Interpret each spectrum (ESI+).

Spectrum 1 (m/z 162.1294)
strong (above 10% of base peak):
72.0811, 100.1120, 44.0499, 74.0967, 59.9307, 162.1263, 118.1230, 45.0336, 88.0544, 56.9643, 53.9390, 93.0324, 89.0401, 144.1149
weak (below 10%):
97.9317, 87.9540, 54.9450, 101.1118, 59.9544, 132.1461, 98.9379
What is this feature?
Low-mass fragments fit 100.1120 C6H14N+, 74.0967 C4H12N+, 72.0811 C4H10N+, 44.0499 C2H6N+. No formula scored well. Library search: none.

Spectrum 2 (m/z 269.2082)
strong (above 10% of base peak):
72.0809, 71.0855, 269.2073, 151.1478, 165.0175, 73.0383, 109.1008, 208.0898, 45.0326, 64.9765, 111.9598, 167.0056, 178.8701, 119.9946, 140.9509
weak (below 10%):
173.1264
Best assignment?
Low-mass fragments fit 71.0855 C5H11+, 45.0326 C2H5O+. No formula scored well. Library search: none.

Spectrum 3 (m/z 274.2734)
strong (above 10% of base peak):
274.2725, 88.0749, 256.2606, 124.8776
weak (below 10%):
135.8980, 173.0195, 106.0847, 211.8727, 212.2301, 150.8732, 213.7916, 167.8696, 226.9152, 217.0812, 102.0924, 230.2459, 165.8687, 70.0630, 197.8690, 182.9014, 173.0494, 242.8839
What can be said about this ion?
Tentatively Lauryldiethanolamine, CCCCCCCCCCCCN(CCO)CCO or a related isomer (C16H35NO2, [M+H]+).

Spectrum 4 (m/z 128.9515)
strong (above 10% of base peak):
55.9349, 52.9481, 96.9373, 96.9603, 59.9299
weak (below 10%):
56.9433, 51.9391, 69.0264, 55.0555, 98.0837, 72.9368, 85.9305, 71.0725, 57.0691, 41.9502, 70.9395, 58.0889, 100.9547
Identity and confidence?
Likely inorganic or metal-containing ion. (p = 0.80).

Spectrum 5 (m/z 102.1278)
strong (above 10% of base peak):
58.0651 [C3H8N+ (C3H8 lost)], 102.1277 [precursor], 46.0654 [C2H8N+ (C4H8 lost)], 74.0963 [C4H12N+ (C2H4 lost)], 41.0393 [C3H5+ (C3H11N lost)], 72.0814 [C4H10N+ (C2H6 lost)]
weak (below 10%):
44.0501 [C2H6N+ (C4H10 lost)], 46.0286, 57.0700, 73.0870, 45.0333
Annotation?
[M+H]+ of C6H15N, probably Triethylamine, CCN(CC)CC. (p = 0.80).
Possible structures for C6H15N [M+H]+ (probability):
  Triethylamine, CCN(CC)CC (80%)
  none of these (20%)

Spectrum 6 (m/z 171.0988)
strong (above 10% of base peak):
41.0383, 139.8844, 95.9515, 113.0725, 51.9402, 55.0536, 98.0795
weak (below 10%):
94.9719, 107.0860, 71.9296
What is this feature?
No formula scored well. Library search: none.

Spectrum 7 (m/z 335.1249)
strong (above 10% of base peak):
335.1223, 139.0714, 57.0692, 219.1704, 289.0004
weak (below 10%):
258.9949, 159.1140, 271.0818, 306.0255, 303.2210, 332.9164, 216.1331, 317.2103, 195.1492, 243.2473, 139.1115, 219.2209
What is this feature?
Tentative composition C19H20NaO4+.

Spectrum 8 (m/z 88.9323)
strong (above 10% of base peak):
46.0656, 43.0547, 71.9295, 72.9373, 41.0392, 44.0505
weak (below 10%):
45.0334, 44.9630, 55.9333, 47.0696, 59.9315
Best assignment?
Probably not a sample metabolite as such: iron adduct ion, FeHO2+. (p = 0.97).

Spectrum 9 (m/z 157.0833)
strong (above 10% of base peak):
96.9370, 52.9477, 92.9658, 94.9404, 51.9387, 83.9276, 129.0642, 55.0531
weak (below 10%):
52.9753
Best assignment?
Likely inorganic or metal-containing ion. (p = 0.80).

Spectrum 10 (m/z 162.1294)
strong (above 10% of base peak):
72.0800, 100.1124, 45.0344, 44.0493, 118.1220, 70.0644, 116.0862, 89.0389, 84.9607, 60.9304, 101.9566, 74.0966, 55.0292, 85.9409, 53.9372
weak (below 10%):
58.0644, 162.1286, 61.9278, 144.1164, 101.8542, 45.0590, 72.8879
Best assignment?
Low-mass fragments fit 89.0389 C7H5+, 74.0966 C4H12N+, 72.0800 C4H10N+, 58.0644 C3H8N+, 44.0493 C2H6N+. No formula scored well. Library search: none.

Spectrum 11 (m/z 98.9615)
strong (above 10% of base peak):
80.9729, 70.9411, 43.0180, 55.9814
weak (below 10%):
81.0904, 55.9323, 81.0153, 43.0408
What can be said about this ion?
Likely inorganic or metal-containing ion. (p = 0.80).

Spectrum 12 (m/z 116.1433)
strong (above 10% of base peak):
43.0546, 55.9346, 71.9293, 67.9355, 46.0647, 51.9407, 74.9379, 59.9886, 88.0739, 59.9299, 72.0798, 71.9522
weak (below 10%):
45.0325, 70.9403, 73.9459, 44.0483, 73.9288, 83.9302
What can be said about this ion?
Likely formula C7H17N ([M+H]+, ion C7H18N+). Some main peaks are unassigned, so the spectrum may be mixed.

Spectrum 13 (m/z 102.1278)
strong (above 10% of base peak):
58.0656 [C3H8N+ (C3H8 lost)], 102.1275 [precursor], 46.0655 [C2H8N+ (C4H8 lost)], 74.0969 [C4H12N+ (C2H4 lost)], 72.0810 [C4H10N+ (C2H6 lost)], 44.0503 [C2H6N+ (C4H10 lost)]
weak (below 10%):
57.0706 [C4H9+ (C2H7N lost)], 46.0295, 41.0394 [C3H5+ (C3H11N lost)], 42.0340, 73.9377, 72.0432, 73.9532, 45.0338, 87.0671, 56.0511, 44.0203
Best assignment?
[M+H]+ of C6H15N, probably Triethylamine, CCN(CC)CC. (p = 0.80).
Possible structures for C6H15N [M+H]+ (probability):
  Triethylamine, CCN(CC)CC (80%)
  none of these (20%)

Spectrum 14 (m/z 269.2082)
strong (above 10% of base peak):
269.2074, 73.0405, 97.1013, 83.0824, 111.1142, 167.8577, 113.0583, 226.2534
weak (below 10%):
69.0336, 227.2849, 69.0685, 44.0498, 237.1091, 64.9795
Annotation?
Low-mass fragments fit 69.0336 C4H5O+, 44.0498 C2H6N+. No formula scored well. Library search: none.

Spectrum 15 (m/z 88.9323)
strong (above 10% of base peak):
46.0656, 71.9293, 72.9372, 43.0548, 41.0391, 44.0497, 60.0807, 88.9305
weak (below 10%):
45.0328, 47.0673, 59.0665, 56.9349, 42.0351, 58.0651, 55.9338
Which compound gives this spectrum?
Probably not a sample metabolite as such: iron adduct ion, FeHO2+. (p = 0.97).

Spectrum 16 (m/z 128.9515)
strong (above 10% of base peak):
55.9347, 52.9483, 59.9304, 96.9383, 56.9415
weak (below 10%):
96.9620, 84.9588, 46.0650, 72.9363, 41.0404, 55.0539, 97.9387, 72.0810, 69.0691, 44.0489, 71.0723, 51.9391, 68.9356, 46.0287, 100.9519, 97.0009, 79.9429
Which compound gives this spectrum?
Likely inorganic or metal-containing ion. (p = 0.80).

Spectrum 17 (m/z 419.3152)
strong (above 10% of base peak):
57.0704 [C4H9+], 85.1011 [C6H13+], 71.0850 [C5H11+], 149.0233 [C8H5O3+], 43.0552
weak (below 10%):
65.0432, 86.1060, 220.8006, 368.8027, 164.8707, 127.1462, 66.9955, 88.0393, 150.0271, 64.9779, 326.0289, 355.0659, 280.8154, 211.8745, 338.8291, 266.9983, 100.1103
Annotation?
Tentative composition C26H43O4+. The call may need more than this one scan. (p = 0.72).

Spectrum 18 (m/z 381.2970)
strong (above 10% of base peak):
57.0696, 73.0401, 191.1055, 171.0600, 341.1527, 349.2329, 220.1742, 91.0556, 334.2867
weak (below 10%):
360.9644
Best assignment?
A weak lead: MG 18:0, C21H42O4, [M+Na]+.

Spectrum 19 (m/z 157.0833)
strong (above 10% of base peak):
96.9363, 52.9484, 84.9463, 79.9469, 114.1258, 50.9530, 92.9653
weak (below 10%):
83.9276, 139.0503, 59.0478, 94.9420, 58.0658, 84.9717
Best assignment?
Likely inorganic or metal-containing ion. (p = 0.80).

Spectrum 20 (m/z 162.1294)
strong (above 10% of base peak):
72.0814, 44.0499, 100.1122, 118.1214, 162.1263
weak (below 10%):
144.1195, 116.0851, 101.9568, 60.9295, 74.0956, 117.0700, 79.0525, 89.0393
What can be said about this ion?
Low-mass fragments fit 100.1122 C6H14N+, 44.0499 C2H6N+. No formula scored well. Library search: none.

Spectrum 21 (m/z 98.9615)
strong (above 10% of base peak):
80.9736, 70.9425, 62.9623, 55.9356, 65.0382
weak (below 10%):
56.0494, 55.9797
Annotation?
Likely inorganic or metal-containing ion. (p = 0.80).

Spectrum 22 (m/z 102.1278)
strong (above 10% of base peak):
58.0654 [C3H8N+ (C3H8 lost)], 102.1275 [precursor], 46.0656 [C2H8N+ (C4H8 lost)], 74.0968 [C4H12N+ (C2H4 lost)], 72.0810 [C4H10N+ (C2H6 lost)], 44.0499 [C2H6N+ (C4H10 lost)], 41.0386 [C3H5+ (C3H11N lost)]
weak (below 10%):
46.0290, 74.0602, 73.9368, 57.0690, 73.0879, 72.0401, 84.0807, 70.0661
What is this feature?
[M+H]+ of C6H15N, probably Triethylamine, CCN(CC)CC. (p = 0.80).
Possible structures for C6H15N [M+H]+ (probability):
  Triethylamine, CCN(CC)CC (80%)
  none of these (20%)

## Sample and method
Species: Homo sapiens
Mass spectrometer: 6545 Q-TOF LC/MS
Study design: The study tests how chromatographic conditions affect compound identification in untargeted metabolomics of human samples. HILIC and reversed-phase LC were compared while varying injection volume, sample dilution, gradient length and iterative acquisition.
Study: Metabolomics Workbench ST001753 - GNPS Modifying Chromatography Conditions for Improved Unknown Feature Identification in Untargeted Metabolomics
